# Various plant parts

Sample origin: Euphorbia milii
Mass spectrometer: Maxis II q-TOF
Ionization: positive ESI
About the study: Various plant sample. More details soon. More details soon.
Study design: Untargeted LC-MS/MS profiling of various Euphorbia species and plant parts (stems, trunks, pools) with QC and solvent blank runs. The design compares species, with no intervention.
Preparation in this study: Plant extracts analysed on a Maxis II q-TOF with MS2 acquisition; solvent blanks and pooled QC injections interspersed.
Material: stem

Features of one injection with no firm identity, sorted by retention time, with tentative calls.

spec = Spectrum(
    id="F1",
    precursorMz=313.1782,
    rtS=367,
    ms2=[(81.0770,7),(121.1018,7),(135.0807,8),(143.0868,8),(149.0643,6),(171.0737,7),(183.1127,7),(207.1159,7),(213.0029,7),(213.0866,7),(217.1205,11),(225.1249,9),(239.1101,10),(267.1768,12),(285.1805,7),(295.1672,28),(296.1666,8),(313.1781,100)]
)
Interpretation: Ion formula probably C20H25O3+.
Fragment ions: 121.1018 C9H13+; 135.0807 C9H11O+; 143.0868 C11H11+; 207.1159 C16H15+; 217.1205 C14H17O2+ (loss of C6H8O); 225.1249 C16H17O+ (loss of C4H8O2); 267.1768 C19H23O+ (loss of CH2O2); 295.1672 C20H23O2+ (loss of H2O); 313.1781 C20H25O3+ (precursor)

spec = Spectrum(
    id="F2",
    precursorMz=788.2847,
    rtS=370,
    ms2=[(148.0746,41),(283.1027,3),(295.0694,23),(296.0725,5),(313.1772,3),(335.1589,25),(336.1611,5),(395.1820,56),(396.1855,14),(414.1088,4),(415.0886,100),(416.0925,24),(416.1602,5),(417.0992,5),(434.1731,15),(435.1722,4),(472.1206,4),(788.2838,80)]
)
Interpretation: Ion formula probably C40H47NNaO14+. Another ion of the same compound would help confirm this.
Fragment ions: 335.1589 C20H24NaO3+; 788.2838 C40H47NNaO14+ (precursor)

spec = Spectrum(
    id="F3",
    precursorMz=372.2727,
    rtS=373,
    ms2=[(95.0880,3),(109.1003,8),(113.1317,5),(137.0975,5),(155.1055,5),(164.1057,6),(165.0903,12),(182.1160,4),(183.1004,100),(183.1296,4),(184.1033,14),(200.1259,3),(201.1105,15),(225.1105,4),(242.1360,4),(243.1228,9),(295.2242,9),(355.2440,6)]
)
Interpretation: Candidate ion formulas, none certain: C20H38NO5+ (score 0.84, explains 83%). If right, neutral C20H34O5, [M+NH4]+. Under C20H38NO5+: fragment formulas: 355.2440 C20H35O5+, 295.2242 C18H31O3+, 243.1228 C12H19O5+, 242.1360 C12H20NO4+, 201.1105 C10H17O4+, 183.1004 C10H15O3+, 182.1160 C10H16NO2+, 165.0903 C10H13O2+, 164.1057 C10H14NO+, 155.1055 C9H15O2+, 137.0975 C9H13O+, 113.1317 C8H17+, 109.1003 C8H13+.

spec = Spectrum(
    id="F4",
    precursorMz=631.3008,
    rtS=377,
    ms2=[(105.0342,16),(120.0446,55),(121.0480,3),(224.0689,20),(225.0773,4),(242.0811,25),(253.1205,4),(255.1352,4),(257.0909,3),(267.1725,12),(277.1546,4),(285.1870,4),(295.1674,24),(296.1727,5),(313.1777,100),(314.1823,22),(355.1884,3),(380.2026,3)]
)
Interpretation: C36H43N2O8+; most likely C36H39NO8 as [M+NH4]+. No structure assigned.
Fragment ions: 105.0342 C7H5O+; 120.0446 C7H6NO+; 224.0689 C14H10NO2+; 225.0773 C11H13O5+; 242.0811 C14H12NO3+; 277.1546 C15H21N2O3+

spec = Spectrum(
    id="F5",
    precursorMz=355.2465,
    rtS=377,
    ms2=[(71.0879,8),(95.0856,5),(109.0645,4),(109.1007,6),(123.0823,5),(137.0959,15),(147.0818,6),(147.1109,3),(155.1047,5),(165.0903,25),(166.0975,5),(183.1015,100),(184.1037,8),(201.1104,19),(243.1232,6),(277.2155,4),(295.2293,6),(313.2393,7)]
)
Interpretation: Candidate ion formulas, none certain: C20H35O5+ (score 0.62, explains 78%). If right, neutral C20H34O5, [M+H]+. Under C20H35O5+: peaks explained: 313.2393 C18H33O4+, 295.2293 C18H31O3+, 243.1232 C12H19O5+, 201.1104 C10H17O4+, 183.1015 C10H15O3+, 165.0903 C10H13O2+, 155.1047 C9H15O2+, 147.0818 C10H11O+, 137.0959 C9H13O+, 109.1007 C8H13+, 95.0856 C7H11+.

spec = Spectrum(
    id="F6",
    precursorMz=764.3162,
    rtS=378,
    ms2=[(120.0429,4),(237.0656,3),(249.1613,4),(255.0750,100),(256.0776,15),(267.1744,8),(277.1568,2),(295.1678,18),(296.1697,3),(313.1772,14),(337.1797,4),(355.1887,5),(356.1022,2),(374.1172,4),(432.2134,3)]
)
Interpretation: Ion formula probably C43H46N3O10+.
Fragment ions: 120.0429 C7H6NO+; 255.0750 C14H11N2O3+; 267.1744 C19H23O+

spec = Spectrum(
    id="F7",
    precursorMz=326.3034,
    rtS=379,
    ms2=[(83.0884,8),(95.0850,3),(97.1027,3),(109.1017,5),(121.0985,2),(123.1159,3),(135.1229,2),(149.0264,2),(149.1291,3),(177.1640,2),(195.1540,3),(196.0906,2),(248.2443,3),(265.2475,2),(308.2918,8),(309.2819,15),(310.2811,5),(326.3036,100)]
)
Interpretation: C20H40NO2+; most likely C20H39NO2 as [M+H]+. No structure assigned.
Fragment ions: 95.0850 C7H11+; 97.1027 C7H13+; 109.1017 C8H13+; 123.1159 C9H15+; 177.1640 C13H21+; 308.2918 C20H38NO+ (loss of H2O); 309.2819 C20H37O2+ (loss of NH3); 326.3036 C20H40NO2+ (precursor)

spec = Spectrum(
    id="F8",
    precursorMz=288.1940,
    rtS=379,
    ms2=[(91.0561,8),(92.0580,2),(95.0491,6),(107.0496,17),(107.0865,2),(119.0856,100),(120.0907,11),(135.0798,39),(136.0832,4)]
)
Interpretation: Ion formula probably C18H26NO2+.
Fragment ions: 95.0491 C6H7O+; 107.0496 C7H7O+; 119.0856 C9H11+; 135.0798 C9H11O+
Structure candidates for C18H22O2 [M+NH4]+, most likely first: Dicumyl peroxide, CC(C)(OOC(C)(C)c1ccccc1)c1ccccc1, p=0.14; something else, p=0.86

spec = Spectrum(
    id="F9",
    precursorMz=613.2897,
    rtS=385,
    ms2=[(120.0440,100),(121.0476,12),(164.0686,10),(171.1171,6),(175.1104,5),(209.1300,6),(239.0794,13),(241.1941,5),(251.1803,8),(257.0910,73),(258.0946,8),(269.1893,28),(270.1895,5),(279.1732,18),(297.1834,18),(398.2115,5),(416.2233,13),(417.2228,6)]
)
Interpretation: Ion formula probably C36H41N2O7+. Another ion of the same compound would help confirm this.
Fragment ions: 120.0440 C7H6NO+; 164.0686 C9H10NO2+; 171.1171 C13H15+; 175.1104 C12H15O+; 239.0794 C14H11N2O2+; 241.1941 C18H25+; 251.1803 C19H23+; 257.0910 C14H13N2O3+; 269.1893 C19H25O+; 398.2115 C27H28NO2+; 416.2233 C27H30NO3+

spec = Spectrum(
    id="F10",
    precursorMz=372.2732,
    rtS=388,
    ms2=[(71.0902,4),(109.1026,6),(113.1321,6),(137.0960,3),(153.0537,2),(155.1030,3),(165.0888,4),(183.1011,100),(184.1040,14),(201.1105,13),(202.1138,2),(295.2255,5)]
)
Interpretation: Small ions: 113.1321 C8H17+, 109.1026 C8H13+.

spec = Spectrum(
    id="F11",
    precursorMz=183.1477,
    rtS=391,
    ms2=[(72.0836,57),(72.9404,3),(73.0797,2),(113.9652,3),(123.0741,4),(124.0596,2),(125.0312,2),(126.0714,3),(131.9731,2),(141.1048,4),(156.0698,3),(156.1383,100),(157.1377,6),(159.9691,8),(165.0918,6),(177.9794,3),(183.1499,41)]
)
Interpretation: C10H19N2O+; most likely C10H18N2O as [M+H]+. No structure assigned. A better scan would help confirm this.
Fragment ions: 156.1383 C9H18NO+ (loss of HCN); 183.1499 C10H19N2O+ (precursor)

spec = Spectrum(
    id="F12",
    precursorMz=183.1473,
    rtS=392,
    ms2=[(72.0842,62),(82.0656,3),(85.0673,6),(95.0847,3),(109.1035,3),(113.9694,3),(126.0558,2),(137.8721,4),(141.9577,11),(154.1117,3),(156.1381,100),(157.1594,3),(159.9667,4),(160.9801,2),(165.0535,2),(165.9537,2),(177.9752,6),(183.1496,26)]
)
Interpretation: C10H19N2O+; most likely C10H18N2O as [M+H]+. No structure assigned. A better scan would help confirm this.
Fragment ions: 156.1381 C9H18NO+ (loss of HCN); 183.1496 C10H19N2O+ (precursor)
Structure candidates, most likely first: N-(1-cyano-2-methylpropyl)-3-methylbutanamide, CC(C)CC(=O)NC(C#N)C(C)C as [M+H]+, p=0.07; Valrocemide, CCCC(CCC)C(=O)NCC(N)=O as [M+H-H2O]+, p=0.04; N-(1-cyano-2-methylpropyl)-2,2-dimethylpropanamide, CC(C)C(C#N)NC(=O)C(C)(C)C as [M+H]+, p=0.03; something else, p=0.86

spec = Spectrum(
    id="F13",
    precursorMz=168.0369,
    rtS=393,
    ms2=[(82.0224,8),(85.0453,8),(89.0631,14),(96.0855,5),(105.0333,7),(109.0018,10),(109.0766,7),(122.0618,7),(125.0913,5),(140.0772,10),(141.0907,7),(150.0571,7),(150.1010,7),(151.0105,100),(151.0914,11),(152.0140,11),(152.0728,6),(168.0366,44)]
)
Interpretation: Losses from the precursor: NH3 to 151.0105.

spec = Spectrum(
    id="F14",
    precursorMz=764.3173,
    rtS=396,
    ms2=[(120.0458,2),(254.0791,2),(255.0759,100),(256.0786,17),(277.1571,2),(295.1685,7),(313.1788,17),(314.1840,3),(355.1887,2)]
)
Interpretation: Ion formula probably C43H46N3O10+.
Fragment ions: 255.0759 C14H11N2O3+; 295.1685 C20H23O2+

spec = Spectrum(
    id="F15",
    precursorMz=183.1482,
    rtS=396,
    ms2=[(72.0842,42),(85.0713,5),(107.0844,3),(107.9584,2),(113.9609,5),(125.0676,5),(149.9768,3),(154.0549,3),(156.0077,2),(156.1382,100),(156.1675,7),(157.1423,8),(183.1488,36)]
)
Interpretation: C10H19N2O+; most likely C10H18N2O as [M+H]+. No structure assigned. A better scan would help confirm this.
Fragment ions: 156.1382 C9H18NO+ (loss of HCN); 183.1488 C10H19N2O+ (precursor)
Structure candidates, most likely first: N-(1-cyano-2-methylpropyl)-3-methylbutanamide, CC(C)CC(=O)NC(C#N)C(C)C as [M+H]+, p=0.07; Valrocemide, CCCC(CCC)C(=O)NCC(N)=O as [M+H-H2O]+, p=0.04; N-(1-cyano-2-methylpropyl)-2,2-dimethylpropanamide, CC(C)C(C#N)NC(=O)C(C)(C)C as [M+H]+, p=0.03; something else, p=0.86

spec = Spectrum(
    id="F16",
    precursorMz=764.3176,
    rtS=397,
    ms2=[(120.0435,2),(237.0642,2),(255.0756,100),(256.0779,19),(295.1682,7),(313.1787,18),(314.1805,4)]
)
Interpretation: Ion formula probably C43H46N3O10+.
Fragment ions: 255.0756 C14H11N2O3+

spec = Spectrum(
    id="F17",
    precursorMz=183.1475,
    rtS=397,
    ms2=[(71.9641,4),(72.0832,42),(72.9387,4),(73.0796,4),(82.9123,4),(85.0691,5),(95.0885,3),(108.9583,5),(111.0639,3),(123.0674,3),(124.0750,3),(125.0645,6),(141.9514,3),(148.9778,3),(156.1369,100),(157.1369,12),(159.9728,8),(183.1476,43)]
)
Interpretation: C10H19N2O+; most likely C10H18N2O as [M+H]+. No structure assigned. A better scan would help confirm this.
Fragment ions: 156.1369 C9H18NO+ (loss of HCN); 183.1476 C10H19N2O+ (precursor)

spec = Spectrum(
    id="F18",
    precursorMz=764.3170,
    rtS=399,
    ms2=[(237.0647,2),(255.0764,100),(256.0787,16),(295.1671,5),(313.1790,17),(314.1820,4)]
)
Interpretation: Ion formula probably C43H46N3O10+.
Fragment ions: 255.0764 C14H11N2O3+

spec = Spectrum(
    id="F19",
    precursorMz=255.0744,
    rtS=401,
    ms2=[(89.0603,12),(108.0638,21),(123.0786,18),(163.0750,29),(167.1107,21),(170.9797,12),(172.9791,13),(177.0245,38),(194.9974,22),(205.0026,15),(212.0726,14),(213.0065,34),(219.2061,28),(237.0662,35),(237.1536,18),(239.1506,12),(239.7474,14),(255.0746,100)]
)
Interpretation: Small ions: 108.0638 C3H10NO3+, 89.0603 C4H9O2+. Often a marker: 89.0603 (polyethylene glycol unit); isomers are possible.

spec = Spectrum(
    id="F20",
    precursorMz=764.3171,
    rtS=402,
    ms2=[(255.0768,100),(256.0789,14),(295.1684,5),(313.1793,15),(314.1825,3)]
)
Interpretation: Ion formula probably C43H46N3O10+.
Fragment ions: 255.0768 C14H11N2O3+; 295.1684 C20H23O2+; 313.1793 C20H25O3+

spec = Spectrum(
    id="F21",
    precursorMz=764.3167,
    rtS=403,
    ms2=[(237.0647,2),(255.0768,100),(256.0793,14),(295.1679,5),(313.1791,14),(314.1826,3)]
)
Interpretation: Ion formula probably C43H46N3O10+.
Fragment ions: 255.0768 C14H11N2O3+; 313.1791 C20H25O3+

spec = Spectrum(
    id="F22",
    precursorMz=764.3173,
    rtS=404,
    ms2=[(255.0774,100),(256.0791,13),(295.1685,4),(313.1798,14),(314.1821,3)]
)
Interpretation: Ion formula probably C43H46N3O10+.
Fragment ions: 295.1685 C20H23O2+; 313.1798 C20H25O3+

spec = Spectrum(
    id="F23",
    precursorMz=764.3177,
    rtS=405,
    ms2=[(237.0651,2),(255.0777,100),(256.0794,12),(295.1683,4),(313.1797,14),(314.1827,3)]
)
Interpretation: Ion formula probably C43H46N3O10+.
Fragment ions: 295.1683 C20H23O2+; 313.1797 C20H25O3+

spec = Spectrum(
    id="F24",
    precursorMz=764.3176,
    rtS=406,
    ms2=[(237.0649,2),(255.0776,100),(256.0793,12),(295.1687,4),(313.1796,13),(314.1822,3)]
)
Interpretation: Ion formula probably C43H46N3O10+.
Fragment ions: 295.1687 C20H23O2+; 313.1796 C20H25O3+

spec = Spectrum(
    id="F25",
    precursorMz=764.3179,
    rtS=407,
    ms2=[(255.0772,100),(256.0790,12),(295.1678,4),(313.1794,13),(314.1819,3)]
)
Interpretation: Ion formula probably C43H46N3O10+.
Fragment ions: 313.1794 C20H25O3+
